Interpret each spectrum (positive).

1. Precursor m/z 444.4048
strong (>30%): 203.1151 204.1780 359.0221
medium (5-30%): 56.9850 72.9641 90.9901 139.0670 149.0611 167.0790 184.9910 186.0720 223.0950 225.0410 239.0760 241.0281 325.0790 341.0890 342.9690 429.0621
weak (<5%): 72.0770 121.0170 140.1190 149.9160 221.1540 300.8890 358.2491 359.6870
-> Tentative composition C26H54NO4+. Much of the strong signal is not assigned to this ion. Observed at 57.5 min.

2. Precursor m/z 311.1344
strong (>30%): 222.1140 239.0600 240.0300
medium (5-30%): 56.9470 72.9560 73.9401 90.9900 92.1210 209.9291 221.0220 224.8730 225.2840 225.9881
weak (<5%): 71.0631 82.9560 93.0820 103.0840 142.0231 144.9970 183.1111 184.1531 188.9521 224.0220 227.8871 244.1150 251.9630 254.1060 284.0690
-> Likely siloxane background ion. This scan alone may not settle the call. Observed at 57.5 min.

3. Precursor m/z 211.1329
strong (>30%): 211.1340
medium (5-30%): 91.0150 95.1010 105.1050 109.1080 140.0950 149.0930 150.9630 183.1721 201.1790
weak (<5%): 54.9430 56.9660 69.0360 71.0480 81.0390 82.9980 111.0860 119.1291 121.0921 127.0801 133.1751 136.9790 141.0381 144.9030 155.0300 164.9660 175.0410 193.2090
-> No confident formula. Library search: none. Observed at 57.5 min.

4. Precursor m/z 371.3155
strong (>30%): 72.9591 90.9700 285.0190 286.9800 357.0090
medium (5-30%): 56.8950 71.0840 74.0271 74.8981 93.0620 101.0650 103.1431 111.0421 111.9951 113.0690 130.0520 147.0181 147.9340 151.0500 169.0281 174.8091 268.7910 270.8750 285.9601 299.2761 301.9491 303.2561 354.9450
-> Tentative composition C22H43O4+. This ion alone may not settle the call. Much of the strong signal is not assigned to this ion. Observed at 57.5 min.

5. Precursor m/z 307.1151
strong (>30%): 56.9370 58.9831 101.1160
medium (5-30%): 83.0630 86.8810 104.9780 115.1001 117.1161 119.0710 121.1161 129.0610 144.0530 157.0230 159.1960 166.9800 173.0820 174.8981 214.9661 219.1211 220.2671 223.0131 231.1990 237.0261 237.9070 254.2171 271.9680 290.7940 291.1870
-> Tentative composition C14H20NaO6+. This ion alone may not settle the call. Much of the strong signal is not assigned to this ion. Observed at 57.5 min.

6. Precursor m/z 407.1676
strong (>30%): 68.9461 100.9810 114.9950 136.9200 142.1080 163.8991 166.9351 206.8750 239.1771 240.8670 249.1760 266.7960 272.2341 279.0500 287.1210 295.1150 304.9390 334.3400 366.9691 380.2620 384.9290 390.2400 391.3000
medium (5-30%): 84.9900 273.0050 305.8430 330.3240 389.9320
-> Tentative composition C19H28NaO8+. Much of the strong signal is not assigned to this ion. Observed at 57.5 min.

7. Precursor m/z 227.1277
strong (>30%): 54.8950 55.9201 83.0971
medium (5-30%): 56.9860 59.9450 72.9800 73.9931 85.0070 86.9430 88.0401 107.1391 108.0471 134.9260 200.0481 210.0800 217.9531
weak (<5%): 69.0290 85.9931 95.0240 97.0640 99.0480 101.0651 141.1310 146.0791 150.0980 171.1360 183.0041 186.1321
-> Ion formula C12H19O4+; adduct and structure open. This scan alone may not settle the call. Much of the strong signal is not assigned to this ion. Observed at 57.5 min.

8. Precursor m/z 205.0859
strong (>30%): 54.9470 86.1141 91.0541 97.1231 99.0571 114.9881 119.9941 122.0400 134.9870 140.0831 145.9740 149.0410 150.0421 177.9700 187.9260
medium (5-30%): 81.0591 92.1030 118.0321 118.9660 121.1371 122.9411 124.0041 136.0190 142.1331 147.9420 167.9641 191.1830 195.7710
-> Tentative composition C12H13O3+. Much of the strong signal is not assigned to this ion. Observed at 57.5 min.

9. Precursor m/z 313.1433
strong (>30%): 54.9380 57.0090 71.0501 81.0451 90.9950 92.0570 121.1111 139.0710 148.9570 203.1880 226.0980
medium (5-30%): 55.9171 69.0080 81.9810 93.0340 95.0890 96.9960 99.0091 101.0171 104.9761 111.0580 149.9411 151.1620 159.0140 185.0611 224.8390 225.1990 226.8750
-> No confident formula. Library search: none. Observed at 57.5 min.

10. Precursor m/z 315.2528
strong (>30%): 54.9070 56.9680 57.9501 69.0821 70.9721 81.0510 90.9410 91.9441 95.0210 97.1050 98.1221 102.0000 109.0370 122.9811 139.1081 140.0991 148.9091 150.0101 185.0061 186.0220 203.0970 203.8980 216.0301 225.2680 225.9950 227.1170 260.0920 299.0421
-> Tentative composition C18H35O4+. Much of the strong signal is not assigned to this ion. Observed at 57.5 min.

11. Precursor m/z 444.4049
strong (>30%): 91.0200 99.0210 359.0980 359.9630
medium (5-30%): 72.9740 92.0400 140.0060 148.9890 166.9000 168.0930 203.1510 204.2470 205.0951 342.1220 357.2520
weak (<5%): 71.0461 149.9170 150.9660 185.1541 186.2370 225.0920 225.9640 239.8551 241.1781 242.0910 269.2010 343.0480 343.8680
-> Tentative composition C26H54NO4+. Much of the strong signal is not assigned to this ion. Observed at 57.6 min.

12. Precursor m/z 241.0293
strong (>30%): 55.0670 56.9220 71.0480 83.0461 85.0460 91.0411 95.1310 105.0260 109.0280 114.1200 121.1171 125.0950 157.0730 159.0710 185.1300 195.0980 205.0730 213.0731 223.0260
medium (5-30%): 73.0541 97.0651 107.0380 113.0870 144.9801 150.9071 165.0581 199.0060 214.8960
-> No confident formula. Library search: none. Observed at 57.6 min.

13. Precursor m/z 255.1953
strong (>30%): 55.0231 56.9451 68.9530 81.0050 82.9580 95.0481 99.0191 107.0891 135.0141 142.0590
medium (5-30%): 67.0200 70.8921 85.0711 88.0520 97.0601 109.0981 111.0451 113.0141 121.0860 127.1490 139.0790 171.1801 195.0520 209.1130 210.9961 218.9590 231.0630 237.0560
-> No confident formula. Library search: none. Observed at 57.6 min.

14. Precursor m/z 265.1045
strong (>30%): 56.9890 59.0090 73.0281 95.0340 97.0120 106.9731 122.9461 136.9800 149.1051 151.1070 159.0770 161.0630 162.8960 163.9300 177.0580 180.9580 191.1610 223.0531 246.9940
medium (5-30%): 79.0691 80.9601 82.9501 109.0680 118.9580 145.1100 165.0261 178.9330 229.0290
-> No confident formula. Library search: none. Observed at 57.6 min.

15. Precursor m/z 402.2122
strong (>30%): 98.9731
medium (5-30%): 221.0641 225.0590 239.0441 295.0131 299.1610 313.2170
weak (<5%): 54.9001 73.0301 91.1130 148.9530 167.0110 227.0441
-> Likely siloxane background ion. This scan alone may not settle the call. Observed at 57.6 min.

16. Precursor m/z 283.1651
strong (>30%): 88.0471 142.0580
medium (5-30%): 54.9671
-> Tentative composition C14H23N2O4+. This scan alone may not settle the call. Much of the strong signal is not assigned to this ion. Observed at 57.6 min.

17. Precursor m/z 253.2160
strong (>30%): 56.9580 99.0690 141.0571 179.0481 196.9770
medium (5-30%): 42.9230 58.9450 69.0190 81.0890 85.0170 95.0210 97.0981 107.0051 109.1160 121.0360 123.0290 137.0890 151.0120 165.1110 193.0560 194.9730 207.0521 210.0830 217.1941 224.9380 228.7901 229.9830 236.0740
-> Mass differences fit 2 H2O to 217.1941. No confident formula. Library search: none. Observed at 57.6 min.

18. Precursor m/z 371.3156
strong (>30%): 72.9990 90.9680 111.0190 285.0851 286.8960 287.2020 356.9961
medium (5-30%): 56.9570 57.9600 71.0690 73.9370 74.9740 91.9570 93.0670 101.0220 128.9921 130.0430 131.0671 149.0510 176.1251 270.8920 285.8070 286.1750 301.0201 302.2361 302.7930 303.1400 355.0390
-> Tentative composition C22H43O4+. This ion alone may not settle the call. Much of the strong signal is not assigned to this ion. Observed at 57.6 min.

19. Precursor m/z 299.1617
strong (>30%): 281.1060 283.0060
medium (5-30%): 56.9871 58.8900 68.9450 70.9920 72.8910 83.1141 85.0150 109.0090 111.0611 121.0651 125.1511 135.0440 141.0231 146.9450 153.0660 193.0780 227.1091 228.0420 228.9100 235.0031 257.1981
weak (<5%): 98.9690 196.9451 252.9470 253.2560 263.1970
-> Tentative composition C17H24NaO3+. This ion alone may not settle the call. Observed at 57.6 min.

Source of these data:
Sample origin: Homo sapiens
Instrument: Orbitrap Eclipse
Preparation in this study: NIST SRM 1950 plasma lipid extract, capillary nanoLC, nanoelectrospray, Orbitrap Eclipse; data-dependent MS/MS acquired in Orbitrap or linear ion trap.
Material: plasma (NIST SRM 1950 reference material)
Method: MS/MS in quadrupole linear ion trap
Data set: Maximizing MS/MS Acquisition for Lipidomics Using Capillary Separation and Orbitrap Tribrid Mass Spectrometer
Keywords: lipidomics, nanoLC, tribrid instrument
